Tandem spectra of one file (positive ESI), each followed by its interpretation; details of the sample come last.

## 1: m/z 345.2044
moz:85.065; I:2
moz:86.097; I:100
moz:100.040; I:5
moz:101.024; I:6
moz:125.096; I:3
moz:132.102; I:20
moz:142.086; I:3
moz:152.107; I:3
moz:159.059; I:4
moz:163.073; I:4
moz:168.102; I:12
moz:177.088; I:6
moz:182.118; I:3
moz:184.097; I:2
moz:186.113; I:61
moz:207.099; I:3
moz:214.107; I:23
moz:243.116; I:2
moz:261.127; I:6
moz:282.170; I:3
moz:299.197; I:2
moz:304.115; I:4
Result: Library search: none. Formula: undetermined. By mass alone: 132.102 C6H14NO2+, 101.024 C4H5O3+, 86.097 C5H12N+. Commonly read as 86.097 (leucine or isoleucine immonium), though other structures fit. Retention time: 4.5 min.

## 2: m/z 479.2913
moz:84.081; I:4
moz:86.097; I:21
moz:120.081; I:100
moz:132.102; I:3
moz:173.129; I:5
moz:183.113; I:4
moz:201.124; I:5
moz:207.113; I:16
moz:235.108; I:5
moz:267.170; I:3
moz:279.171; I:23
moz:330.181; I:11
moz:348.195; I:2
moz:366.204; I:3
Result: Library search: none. Formula: undetermined. By mass alone: 120.081 C8H10N+, 86.097 C5H12N+. Commonly read as 120.081 (phenylalanine immonium), 86.097 (leucine or isoleucine immonium), though other structures fit. Retention time: 3.7 min.

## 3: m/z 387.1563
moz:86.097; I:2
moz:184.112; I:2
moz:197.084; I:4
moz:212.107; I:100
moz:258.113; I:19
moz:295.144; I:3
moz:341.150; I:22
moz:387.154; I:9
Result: C20H23N2O6+; most likely C20H22N2O6 as [M+H]+. No structure assigned. Estimated probability 0.79. Retention time: 4.2 min.
Annotated peaks: 212.107: C14H14NO+; 258.113: C15H16NO3+; 341.150: C19H21N2O4+ (loss of CH2O2); 387.154: precursor
Ranked candidates for C20H22N2O6 [M+H]+: Cc1ccc(C(=O)c2ccc(CC(=O)NC(CCC(=O)O)C(=O)O)n2C)cc1 0.45; other 0.55

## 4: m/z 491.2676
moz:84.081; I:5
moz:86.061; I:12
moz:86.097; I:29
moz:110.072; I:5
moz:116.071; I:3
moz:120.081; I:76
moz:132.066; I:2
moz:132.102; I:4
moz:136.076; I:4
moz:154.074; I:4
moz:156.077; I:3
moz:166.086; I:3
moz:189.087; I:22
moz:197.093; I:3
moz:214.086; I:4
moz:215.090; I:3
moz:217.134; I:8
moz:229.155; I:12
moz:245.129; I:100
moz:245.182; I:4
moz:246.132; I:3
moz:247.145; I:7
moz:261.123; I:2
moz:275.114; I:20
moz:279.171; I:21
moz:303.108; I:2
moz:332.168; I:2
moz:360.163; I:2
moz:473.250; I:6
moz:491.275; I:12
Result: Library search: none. Formula: undetermined. By mass alone: 120.081 C8H10N+, 86.097 C5H12N+, 86.061 C4H8NO+. Commonly read as 120.081 (phenylalanine immonium), 86.097 (leucine or isoleucine immonium), though other structures fit. Retention time: 3.7 min.

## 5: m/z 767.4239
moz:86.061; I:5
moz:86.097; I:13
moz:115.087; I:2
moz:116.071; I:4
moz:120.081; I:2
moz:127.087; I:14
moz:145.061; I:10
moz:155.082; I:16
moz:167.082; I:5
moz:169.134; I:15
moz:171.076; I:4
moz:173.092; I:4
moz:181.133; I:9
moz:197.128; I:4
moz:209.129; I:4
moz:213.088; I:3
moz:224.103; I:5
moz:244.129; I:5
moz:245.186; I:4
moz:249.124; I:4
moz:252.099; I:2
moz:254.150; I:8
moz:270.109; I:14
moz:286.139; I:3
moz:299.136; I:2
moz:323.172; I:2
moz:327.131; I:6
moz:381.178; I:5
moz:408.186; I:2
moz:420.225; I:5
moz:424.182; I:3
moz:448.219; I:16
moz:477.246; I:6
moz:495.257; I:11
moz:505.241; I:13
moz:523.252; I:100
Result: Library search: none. Formula: undetermined. By mass alone: 169.134 C9H17N2O+, 167.082 C8H11N2O2+, 155.082 C7H11N2O2+, 145.061 C5H9N2O3+, 127.087 C6H11N2O+, 86.097 C5H12N+. Retention time: 3.3 min.

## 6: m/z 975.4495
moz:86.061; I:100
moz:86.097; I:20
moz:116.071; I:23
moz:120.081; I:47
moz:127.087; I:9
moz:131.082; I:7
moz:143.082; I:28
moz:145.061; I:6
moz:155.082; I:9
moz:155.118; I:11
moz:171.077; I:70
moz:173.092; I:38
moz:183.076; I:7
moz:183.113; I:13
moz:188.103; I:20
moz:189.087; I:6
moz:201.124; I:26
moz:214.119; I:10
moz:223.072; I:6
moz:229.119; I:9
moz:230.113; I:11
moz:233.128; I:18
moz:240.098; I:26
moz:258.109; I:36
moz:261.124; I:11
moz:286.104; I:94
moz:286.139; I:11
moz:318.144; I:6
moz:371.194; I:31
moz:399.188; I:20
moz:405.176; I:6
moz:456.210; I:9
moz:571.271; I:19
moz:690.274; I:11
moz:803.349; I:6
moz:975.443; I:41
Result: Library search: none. Formula: undetermined. By mass alone: 173.092 C7H13N2O3+, 171.077 C7H11N2O3+, 155.118 C8H15N2O+, 155.082 C7H11N2O2+, 145.061 C5H9N2O3+, 143.082 C6H11N2O2+, 131.082 C5H11N2O2+, 127.087 C6H11N2O+, 120.081 C8H10N+, 116.071 C5H10NO2+, 86.097 C5H12N+, 86.061 C4H8NO+. Commonly read as 120.081 (phenylalanine immonium), 86.097 (leucine or isoleucine immonium), though other structures fit. Retention time: 3.1 min.

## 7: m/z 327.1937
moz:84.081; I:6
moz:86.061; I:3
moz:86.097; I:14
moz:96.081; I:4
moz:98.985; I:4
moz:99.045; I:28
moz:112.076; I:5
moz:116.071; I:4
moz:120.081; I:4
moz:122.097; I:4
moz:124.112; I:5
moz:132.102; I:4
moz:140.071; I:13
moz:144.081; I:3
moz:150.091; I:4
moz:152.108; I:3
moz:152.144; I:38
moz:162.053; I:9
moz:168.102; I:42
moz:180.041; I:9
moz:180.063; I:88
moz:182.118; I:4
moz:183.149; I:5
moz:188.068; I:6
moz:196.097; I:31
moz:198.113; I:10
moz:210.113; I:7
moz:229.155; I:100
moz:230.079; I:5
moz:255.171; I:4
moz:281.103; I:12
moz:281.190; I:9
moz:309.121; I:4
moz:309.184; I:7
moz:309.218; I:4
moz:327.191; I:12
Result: Best ion formula, uncertain: C16H27N2O5+. Estimated probability 0.69. Retention time: 3.9 min.
Annotated peaks: 84.081: C5H10N+; 86.097: C5H12N+; 96.081: C6H10N+; 99.045: C5H7O2+; 112.076: C6H10NO+; 120.081: C8H10N+; 124.112: C8H14N+; 132.102: C6H14NO2+; 140.071: C7H10NO2+; 152.144: C10H18N+; 168.102: C9H14NO2+; 182.118: C10H16NO2+; 183.149: C10H19N2O+; 196.097: C10H14NO3+; 198.113: C10H16NO3+; 210.113: C11H16NO3+; 229.155: C11H21N2O3+ (loss of C5H6O2); 255.171: C13H23N2O3+ (loss of C3H4O2); 327.191: precursor

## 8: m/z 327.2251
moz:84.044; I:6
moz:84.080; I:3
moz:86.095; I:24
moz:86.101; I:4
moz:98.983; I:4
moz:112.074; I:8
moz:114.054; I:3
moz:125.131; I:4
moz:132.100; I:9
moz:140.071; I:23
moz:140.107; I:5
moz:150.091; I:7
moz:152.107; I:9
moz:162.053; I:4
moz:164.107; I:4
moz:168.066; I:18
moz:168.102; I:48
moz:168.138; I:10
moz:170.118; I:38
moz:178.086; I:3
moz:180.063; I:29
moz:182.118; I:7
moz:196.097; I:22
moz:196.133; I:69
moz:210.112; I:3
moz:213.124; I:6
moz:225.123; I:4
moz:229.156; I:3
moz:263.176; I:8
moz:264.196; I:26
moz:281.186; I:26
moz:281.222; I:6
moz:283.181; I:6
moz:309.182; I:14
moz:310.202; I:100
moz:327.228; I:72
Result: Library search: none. Formula: undetermined. Retention time: 4.2 min.

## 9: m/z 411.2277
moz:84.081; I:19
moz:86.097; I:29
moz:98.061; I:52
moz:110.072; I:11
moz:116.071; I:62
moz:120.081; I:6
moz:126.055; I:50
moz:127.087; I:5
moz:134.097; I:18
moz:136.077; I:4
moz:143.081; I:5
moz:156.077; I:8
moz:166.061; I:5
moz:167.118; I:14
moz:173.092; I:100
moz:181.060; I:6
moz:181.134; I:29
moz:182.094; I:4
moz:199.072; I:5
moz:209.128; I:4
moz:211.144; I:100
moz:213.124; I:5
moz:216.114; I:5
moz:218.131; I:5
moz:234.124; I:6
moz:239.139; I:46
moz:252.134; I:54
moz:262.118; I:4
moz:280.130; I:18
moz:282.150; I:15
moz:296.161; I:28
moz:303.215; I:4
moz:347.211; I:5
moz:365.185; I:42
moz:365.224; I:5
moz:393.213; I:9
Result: Best ion formula, uncertain: C24H31N2O4+. Estimated probability 0.57. Retention time: 3.4 min.
Annotated peaks: 84.081: C5H10N+; 86.097: C5H12N+; 98.061: C5H8NO+; 116.071: C5H10NO2+; 120.081: C8H10N+; 126.055: C6H8NO2+; 127.087: C6H11N2O+; 134.097: C9H12N+; 136.077: C8H10NO+; 143.081: C6H11N2O2+; 167.118: C9H15N2O+; 173.092: C7H13N2O3+; 181.060: C8H9N2O3+; 181.134: C10H17N2O+; 199.072: C8H11N2O4+; 211.144: C11H19N2O2+; 213.124: C10H17N2O3+; 239.139: C12H19N2O3+; 282.150: C18H20NO2+; 365.185: C22H25N2O3+ (loss of C2H6O); 365.224: C23H29N2O2+ (loss of CH2O2)

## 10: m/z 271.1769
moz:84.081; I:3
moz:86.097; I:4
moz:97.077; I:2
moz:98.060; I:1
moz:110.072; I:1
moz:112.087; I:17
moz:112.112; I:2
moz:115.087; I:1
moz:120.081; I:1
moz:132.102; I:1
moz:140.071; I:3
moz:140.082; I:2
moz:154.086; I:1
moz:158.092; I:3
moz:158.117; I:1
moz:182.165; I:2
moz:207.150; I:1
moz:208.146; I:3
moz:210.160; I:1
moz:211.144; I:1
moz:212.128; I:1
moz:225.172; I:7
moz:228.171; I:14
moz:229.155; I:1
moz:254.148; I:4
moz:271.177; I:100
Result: C12H23N4O3+; most likely C12H22N4O3 as [M+H]+. No structure assigned. Class: Carboxylic acids and derivatives. Estimated probability 0.85. Retention time: 2.7 min.
Annotated peaks: 84.081: C5H10N+; 86.097: C5H12N+; 97.077: C5H9N2+; 110.072: C5H8N3+; 112.087: C5H10N3+; 112.112: C7H14N+; 115.087: C5H11N2O+; 132.102: C6H14NO2+; 140.071: C7H10NO2+; 140.082: C6H10N3O+; 158.092: C6H12N3O2+; 182.165: C10H20N3+ (loss of C2H3NO3); 210.160: C11H20N3O+ (loss of CH3NO2); 225.172: C11H21N4O+ (loss of CH2O2); 228.171: C11H22N3O2+ (loss of HNCO); 229.155: C11H21N2O3+ (loss of CH2N2); 271.177: precursor

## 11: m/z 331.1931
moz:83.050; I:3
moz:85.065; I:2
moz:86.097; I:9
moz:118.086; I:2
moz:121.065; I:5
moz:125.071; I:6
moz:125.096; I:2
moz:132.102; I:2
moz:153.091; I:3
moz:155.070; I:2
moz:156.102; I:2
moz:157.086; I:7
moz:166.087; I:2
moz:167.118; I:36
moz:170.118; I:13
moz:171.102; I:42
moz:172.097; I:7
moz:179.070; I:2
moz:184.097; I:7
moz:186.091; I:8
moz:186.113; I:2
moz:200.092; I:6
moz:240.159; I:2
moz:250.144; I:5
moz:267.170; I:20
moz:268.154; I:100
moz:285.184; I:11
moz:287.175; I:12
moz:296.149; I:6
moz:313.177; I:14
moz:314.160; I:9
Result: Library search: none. Formula: undetermined. By mass alone: 171.102 C9H15O3+, 157.086 C8H13O3+, 125.071 C6H9N2O+, 86.097 C5H12N+. Retention time: 4.5 min.

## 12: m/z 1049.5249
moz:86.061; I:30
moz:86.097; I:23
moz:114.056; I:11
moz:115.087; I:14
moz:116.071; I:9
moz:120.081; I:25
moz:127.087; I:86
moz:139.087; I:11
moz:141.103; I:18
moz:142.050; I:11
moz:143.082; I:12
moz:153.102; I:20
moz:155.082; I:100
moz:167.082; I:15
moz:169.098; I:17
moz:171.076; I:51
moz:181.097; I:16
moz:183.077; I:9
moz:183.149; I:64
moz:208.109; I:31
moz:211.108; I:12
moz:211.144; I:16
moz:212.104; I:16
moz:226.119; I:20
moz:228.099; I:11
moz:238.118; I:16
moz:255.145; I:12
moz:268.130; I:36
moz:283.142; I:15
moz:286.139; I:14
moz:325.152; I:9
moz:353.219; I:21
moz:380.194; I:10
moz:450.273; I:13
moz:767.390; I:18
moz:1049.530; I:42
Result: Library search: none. Formula: undetermined. By mass alone: 171.076 C7H11N2O3+, 169.098 C8H13N2O2+, 167.082 C8H11N2O2+, 155.082 C7H11N2O2+, 153.102 C8H13N2O+, 143.082 C6H11N2O2+, 142.050 C6H8NO3+, 141.103 C7H13N2O+, 127.087 C6H11N2O+, 120.081 C8H10N+, 116.071 C5H10NO2+, 115.087 C5H11N2O+, 86.097 C5H12N+, 86.061 C4H8NO+. Commonly read as 120.081 (phenylalanine immonium), 86.097 (leucine or isoleucine immonium), though other structures fit. Retention time: 3.2 min.

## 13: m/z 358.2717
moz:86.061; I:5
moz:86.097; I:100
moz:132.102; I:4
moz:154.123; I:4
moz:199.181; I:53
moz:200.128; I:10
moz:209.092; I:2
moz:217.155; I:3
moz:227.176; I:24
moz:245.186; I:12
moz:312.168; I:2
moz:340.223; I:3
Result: C18H36N3O4+; most likely C18H35N3O4 as [M+H]+. No structure assigned. Estimated probability 0.97. Retention time: 4.2 min.
Annotated peaks: 86.061: C4H8NO+; 86.097: C5H12N+; 132.102: C6H14NO2+; 199.181: C11H23N2O+; 200.128: C10H18NO3+; 227.176: C12H23N2O2+; 245.186: C12H25N2O3+
Ranked candidates for C18H35N3O4 [M+H]+: Leu-leu-leu, CC(C)CC(N)C(=O)NC(CC(C)C)C(=O)NC(CC(C)C)C(=O)O 0.15; Ile-Ile-Ile, CCC(C)C(N)C(=O)NC(C(=O)NC(C(=O)O)C(C)CC)C(C)CC 0.04; other 0.81

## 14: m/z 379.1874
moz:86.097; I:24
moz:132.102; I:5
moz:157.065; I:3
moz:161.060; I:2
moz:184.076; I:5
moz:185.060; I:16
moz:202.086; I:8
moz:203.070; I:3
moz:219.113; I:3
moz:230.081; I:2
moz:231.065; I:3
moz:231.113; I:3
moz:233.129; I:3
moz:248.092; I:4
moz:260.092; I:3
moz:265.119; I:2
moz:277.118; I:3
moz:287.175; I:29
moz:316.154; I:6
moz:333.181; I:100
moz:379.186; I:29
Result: C19H27N2O6+; most likely C19H26N2O6 as [M+H]+. No structure assigned. Estimated probability 0.77. Retention time: 3.3 min.
Annotated peaks: 86.097: C5H12N+; 132.102: C6H14NO2+; 184.076: C12H10NO+; 185.060: C12H9O2+; 202.086: C12H12NO2+; 287.175: C17H23N2O2+ (loss of C2H4O4); 316.154: C18H22NO4+ (loss of CH5NO2); 333.181: C18H25N2O4+ (loss of CH2O2); 379.186: precursor

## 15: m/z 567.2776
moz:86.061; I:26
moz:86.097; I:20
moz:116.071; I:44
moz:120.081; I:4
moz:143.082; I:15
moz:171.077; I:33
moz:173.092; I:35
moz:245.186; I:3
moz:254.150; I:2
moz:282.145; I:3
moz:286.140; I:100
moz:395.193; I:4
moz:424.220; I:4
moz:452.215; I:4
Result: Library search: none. Formula: undetermined. By mass alone: 173.092 C7H13N2O3+, 171.077 C7H11N2O3+, 143.082 C6H11N2O2+, 116.071 C5H10NO2+, 86.097 C5H12N+, 86.061 C4H8NO+. Commonly read as 86.097 (leucine or isoleucine immonium), though other structures fit. Retention time: 3.2 min.

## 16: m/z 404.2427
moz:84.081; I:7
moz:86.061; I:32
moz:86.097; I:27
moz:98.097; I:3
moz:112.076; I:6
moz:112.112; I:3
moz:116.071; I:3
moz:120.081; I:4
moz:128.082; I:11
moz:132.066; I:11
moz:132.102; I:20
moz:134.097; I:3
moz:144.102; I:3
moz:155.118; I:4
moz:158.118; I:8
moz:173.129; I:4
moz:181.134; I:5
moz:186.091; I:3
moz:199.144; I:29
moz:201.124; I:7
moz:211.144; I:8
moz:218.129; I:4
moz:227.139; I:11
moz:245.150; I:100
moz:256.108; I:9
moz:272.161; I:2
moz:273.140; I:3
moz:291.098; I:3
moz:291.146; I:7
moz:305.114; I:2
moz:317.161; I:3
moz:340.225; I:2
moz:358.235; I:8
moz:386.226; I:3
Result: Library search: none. Formula: undetermined. By mass alone: 158.118 C8H16NO2+, 132.102 C6H14NO2+, 132.066 C5H10NO3+, 128.082 C5H10N3O+, 112.076 C6H10NO+, 86.097 C5H12N+, 86.061 C4H8NO+, 84.081 C5H10N+. Commonly read as 86.097 (leucine or isoleucine immonium), though other structures fit. Retention time: 3.4 min.

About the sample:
Sample origin: Alteromonas
MS platform: Q Exactive
Preparation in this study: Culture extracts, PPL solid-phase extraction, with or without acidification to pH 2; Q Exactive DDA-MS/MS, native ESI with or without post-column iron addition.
This injection: genotype: wild type; medium: iron-supplemented medium; extract: PPL SPE, not acidified
Dataset: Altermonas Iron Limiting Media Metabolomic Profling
